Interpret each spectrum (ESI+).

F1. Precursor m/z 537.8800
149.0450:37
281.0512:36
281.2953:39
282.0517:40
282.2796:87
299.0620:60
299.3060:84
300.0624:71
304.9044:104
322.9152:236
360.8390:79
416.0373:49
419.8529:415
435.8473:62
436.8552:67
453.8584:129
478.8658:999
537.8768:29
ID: Reads as inorganic or metal-containing ion. Estimated probability 0.80. Retention 80.4 min.

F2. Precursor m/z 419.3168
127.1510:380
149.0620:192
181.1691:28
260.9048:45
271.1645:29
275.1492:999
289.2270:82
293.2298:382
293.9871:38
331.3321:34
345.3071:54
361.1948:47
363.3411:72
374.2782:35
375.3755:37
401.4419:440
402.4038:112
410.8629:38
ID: Best ion formula, uncertain: C26H43O4+. A better scan would help confirm this. Some main peaks are unassigned, so the spectrum may be mixed. Retention 80.6 min.

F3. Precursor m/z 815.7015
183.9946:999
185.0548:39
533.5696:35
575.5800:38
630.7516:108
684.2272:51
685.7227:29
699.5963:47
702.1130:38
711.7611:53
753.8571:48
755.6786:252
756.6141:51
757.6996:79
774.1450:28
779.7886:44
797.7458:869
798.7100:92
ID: Best ion formula, uncertain: C47H96N2O6P+. Retention 80.6 min.

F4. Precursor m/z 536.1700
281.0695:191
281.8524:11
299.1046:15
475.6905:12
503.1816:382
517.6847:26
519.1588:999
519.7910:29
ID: Reads as siloxane background ion. A better scan would help confirm this. Estimated probability 0.93. Retention 80.7 min.

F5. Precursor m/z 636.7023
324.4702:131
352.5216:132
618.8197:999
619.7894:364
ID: Reads as inorganic or metal-containing ion. Estimated probability 0.80. Retention 80.7 min.

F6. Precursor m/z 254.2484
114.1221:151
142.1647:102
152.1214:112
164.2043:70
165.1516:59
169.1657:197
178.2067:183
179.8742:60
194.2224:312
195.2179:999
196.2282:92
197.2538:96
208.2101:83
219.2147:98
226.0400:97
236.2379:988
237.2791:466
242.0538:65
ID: C16H32NO+; most likely C16H31NO as [M+H]+. No structure assigned. Some main peaks are unassigned, so the spectrum may be mixed. Retention 80.8 min.

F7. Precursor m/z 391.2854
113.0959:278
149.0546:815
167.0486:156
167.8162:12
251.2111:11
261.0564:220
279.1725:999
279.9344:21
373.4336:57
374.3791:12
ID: Best ion formula, uncertain: C24H39O4+. A better scan would help confirm this. Some main peaks are unassigned, so the spectrum may be mixed. Retention 80.8 min.

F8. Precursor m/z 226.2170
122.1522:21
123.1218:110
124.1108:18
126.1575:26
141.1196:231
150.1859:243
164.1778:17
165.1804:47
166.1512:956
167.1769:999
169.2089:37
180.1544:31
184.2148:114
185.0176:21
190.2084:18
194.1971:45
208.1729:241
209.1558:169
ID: Best ion formula, uncertain: C14H28NO+. A better scan would help confirm this. Some main peaks are unassigned, so the spectrum may be mixed. Retention 80.8 min.

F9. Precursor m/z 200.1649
97.0763:23
98.0967:148 <C6H12N+>
99.0807:25
116.1072:822 <C6H14NO+>
139.1232:229
140.1071:104 <C8H14NO+>
140.1265:113
158.1178:999 <C8H16NO2+>
158.1527:24
200.1649:345 <C11H22NO2+ (precursor)>
ID: C11H22NO2+; most likely C11H21NO2 as [M+H]+. No structure assigned. Estimated probability 0.74. Retention 80.8 min.

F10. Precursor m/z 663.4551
439.2040:121 <C26H32O4P+>
495.2661:999 <C30H40O4P+>
551.3293:754 <C34H48O4P+>
607.3917:225 <C38H56O4P+>
663.4554:29 <C42H64O4P+ (precursor)>
ID: [M+H]+ of C42H63O4P; probably Tris(2,4-di-tert-butylphenyl)phosphate, CC(C)(C)c1ccc(OP(=O)(Oc2ccc(C(C)(C)C)cc2C(C)(C)C)Oc2ccc(C(C)(C)C)cc2C(C)(C)C)c(C(C)(C)C)c1 or a near isomer. Class: Organic phosphoric acids and derivatives. Estimated probability 0.75. Retention 80.9 min.
Possible structures for C42H63O4P [M+H]+ (probability): Tris(2,4-di-tert-butylphenyl)phosphate, CC(C)(C)c1ccc(OP(=O)(Oc2ccc(C(C)(C)C)cc2C(C)(C)C)Oc2ccc(C(C)(C)C)cc2C(C)(C)C)c(C(C)(C)C)c1 (0.49); tris(3,5-ditert-butylphenyl) phosphate, CC(C)(C)c1cc(OP(=O)(Oc2cc(C(C)(C)C)cc(C(C)(C)C)c2)Oc2cc(C(C)(C)C)cc(C(C)(C)C)c2)cc(C(C)(C)C)c1 (0.04); something else (0.47)

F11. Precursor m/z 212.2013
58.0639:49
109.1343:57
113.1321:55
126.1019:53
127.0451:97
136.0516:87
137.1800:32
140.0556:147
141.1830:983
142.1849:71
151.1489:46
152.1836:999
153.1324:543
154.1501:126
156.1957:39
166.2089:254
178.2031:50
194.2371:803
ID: Best ion formula, uncertain: C13H26NO+. A better scan would help confirm this. Some main peaks are unassigned, so the spectrum may be mixed. Retention 81.1 min.

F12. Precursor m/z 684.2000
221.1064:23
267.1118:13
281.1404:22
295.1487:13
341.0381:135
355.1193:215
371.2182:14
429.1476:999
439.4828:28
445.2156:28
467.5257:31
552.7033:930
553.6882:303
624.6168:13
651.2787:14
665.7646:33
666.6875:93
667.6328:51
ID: Reads as siloxane background ion. A better scan would help confirm this. Estimated probability 0.93. Retention 81.1 min.

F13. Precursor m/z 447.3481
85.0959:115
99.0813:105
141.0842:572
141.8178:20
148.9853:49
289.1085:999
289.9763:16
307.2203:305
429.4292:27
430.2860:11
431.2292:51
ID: Best ion formula, uncertain: C28H47O4+. A better scan would help confirm this. Some main peaks are unassigned, so the spectrum may be mixed. Retention 81.2 min.

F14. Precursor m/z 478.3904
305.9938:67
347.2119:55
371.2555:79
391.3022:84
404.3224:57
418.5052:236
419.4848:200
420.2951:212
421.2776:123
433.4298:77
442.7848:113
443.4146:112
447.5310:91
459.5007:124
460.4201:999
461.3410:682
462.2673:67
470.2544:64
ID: Best ion formula, uncertain: C29H52NO4+. A better scan would help confirm this. Some main peaks are unassigned, so the spectrum may be mixed. Retention 81.2 min.

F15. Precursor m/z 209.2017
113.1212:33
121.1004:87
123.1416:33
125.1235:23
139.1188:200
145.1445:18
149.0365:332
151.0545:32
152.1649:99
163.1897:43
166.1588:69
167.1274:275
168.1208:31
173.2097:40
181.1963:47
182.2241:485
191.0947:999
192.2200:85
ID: Composition C13H25N2+; not identified further. A better scan would help confirm this. Some main peaks are unassigned, so the spectrum may be mixed. Retention 81.3 min.

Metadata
Sample origin: Homo sapiens
Instrument: LTQ Orbitrap Velos
Time: 24 h
Treatment: icMERS-CoV infection
Method: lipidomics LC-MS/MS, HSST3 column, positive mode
Material: primary lung fibroblasts
Data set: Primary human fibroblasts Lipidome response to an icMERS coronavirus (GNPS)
